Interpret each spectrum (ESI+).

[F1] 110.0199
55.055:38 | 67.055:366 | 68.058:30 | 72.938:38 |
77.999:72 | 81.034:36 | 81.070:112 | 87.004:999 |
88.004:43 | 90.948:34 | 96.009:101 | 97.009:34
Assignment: Probably not a sample metabolite as such: magnesium adduct ion, MgC2H4N3O+. This scan alone may not settle the call. RT 3.0 min.

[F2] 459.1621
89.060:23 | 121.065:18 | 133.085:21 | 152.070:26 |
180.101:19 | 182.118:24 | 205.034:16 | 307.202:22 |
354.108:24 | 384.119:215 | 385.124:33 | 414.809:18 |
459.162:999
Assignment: Main product ions: 133.085 C6H13O3+, 89.060 C4H9O2+. Best ion formula, uncertain: C22H28NaO9+. RT 3.0 min.

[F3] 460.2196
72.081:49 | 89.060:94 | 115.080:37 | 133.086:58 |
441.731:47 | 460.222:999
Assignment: Best ion formula, uncertain: C25H31N3NaO4+. This scan alone may not settle the call. RT 3.0 min.

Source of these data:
Organism: Rattus norvegicus
Acquired on: Q Exactive
Preparation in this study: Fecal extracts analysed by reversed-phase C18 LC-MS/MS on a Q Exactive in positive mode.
Material: feces
Treatment: prebiotic diet
Setting: chronic disruption of rhythms
Title: ONR Primary - Rat - fecal
